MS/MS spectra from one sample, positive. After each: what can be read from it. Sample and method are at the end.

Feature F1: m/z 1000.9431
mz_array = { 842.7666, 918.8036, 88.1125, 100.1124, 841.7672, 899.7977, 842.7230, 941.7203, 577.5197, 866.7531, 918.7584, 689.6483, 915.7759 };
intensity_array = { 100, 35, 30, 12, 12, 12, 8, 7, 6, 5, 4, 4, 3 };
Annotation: Fragments with one fitting formula: 100.1124 C6H14N+, 88.1125 C5H14N+. No formula scored well. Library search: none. It comes off at 11.0 min.

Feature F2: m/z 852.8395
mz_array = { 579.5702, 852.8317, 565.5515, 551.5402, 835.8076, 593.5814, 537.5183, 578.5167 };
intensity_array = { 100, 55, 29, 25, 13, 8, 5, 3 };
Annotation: C54H110NO5+; most likely C54H106O5 as [M+NH4]+. No structure assigned. (p = 0.81). It comes off at 11.3 min.
Peak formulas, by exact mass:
- 852.8317 C54H110NO5+ (precursor)
- 835.8076 C54H107O5+ (loss of NH3)
- 579.5702 C38H75O3+
- 565.5515 C37H73O3+
- 551.5402 C36H71O3+

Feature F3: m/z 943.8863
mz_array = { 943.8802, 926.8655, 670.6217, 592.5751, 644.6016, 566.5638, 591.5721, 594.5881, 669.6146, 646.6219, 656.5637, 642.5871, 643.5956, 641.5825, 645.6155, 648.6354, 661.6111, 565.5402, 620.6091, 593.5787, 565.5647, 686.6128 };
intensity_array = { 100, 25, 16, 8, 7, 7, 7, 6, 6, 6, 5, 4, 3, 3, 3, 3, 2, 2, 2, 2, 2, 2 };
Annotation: Tentative composition C61H116NO5+. Likely class: Glycerolipids. What was isolated is the M+1 isotope of that ion. (p = 0.84). It comes off at 11.3 min.

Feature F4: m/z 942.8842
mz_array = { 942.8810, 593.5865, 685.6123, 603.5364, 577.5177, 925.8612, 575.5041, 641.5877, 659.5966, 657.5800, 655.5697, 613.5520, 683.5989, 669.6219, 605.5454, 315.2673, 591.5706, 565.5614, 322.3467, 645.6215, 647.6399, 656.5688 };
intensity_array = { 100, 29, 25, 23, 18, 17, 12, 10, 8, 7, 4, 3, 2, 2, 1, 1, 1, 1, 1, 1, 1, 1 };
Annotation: C61H116NO5+; most likely C61H112O5 as [M+NH4]+. No structure assigned. Likely class: Glycerolipids. (p = 0.89). It comes off at 11.4 min.
Peak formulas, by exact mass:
- 942.8810 C61H116NO5+ (precursor)
- 925.8612 C61H113O5+ (loss of NH3)
- 685.6123 C45H81O4+
- 659.5966 C43H79O4+
- 657.5800 C43H77O4+
- 641.5877 C43H77O3+
- 613.5520 C41H73O3+
- 603.5364 C39H71O4+
- 593.5865 C39H77O3+
- 591.5706 C39H75O3+
- 577.5177 C37H69O4+
- 575.5041 C37H67O4+
- 315.2673 C22H35O+

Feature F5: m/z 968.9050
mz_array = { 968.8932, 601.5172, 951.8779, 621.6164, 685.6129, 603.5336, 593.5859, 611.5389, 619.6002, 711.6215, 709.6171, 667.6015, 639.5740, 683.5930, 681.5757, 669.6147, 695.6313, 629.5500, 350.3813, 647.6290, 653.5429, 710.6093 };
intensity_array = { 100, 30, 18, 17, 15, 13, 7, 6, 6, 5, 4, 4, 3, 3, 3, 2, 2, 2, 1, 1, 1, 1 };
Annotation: Tentative composition C63H118NO5+. It comes off at 11.4 min.
Peak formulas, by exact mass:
- 968.8932 C63H118NO5+ (precursor)
- 951.8779 C63H115O5+ (loss of NH3)
- 695.6313 C47H83O3+
- 685.6129 C45H81O4+
- 683.5930 C45H79O4+
- 669.6147 C45H81O3+
- 667.6015 C45H79O3+
- 639.5740 C43H75O3+
- 629.5500 C41H73O4+
- 621.6164 C41H81O3+
- 619.6002 C41H79O3+
- 611.5389 C41H71O3+
- 603.5336 C39H71O4+
- 601.5172 C39H69O4+
- 593.5859 C39H77O3+

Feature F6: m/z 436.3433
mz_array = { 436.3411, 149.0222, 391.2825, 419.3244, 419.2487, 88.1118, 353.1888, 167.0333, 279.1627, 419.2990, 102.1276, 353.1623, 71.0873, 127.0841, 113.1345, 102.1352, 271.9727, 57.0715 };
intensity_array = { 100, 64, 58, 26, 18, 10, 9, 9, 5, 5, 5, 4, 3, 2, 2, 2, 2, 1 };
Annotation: Fragments with one fitting formula: 102.1276 C6H16N+, 88.1118 C5H14N+. No formula scored well. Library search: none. It comes off at 12.7 min.

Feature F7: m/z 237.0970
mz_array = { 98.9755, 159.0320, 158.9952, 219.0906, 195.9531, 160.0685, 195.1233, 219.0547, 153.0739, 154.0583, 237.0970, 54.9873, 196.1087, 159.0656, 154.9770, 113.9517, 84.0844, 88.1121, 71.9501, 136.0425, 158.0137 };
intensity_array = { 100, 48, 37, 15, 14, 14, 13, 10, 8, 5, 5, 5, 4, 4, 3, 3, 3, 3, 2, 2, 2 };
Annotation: Likely calcium adduct ion: CaC6H19N3O4+. (p = 0.56). It comes off at 13.3 min.

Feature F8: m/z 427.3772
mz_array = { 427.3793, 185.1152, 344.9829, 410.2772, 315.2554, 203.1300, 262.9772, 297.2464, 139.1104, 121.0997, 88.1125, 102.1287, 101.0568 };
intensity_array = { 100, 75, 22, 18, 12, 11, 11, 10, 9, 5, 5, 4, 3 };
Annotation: The ion is C26H51O4+. A better scan would help confirm this. It comes off at 13.9 min.

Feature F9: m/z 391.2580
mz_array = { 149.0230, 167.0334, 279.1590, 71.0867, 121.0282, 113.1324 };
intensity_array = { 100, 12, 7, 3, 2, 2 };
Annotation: Formula candidates: C22H35N2O4+ 0.33. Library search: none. It comes off at 15.3 min.

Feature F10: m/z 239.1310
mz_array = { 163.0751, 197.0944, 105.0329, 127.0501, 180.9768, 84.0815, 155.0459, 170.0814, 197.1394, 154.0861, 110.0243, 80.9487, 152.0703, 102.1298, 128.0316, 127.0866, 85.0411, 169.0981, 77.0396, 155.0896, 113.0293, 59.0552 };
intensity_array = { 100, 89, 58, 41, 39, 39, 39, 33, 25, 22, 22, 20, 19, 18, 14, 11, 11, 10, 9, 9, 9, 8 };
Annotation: Fragments with one fitting formula: 84.0815 C5H10N+. No formula scored well. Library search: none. It comes off at 16.1 min.

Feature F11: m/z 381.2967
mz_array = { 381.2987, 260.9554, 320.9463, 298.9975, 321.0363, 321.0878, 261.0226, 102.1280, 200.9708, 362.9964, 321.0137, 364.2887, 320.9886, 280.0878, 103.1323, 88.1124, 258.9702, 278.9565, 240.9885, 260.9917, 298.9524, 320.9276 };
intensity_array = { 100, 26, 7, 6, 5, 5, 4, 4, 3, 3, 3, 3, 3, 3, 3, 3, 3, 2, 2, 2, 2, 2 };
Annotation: Fragments with one fitting formula: 102.1280 C6H16N+, 88.1124 C5H14N+. No formula scored well. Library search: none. It comes off at 16.3 min.

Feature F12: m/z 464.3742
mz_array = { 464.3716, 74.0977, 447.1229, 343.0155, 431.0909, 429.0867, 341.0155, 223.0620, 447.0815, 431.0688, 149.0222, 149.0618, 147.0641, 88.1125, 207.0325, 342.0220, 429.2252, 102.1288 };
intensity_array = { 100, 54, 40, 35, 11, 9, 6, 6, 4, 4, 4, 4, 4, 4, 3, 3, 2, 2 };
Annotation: Tentative composition C28H50NO4+. A better scan would help confirm this. It comes off at 17.7 min.

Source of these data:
Source: Homo sapiens
Material: plasma
Dataset: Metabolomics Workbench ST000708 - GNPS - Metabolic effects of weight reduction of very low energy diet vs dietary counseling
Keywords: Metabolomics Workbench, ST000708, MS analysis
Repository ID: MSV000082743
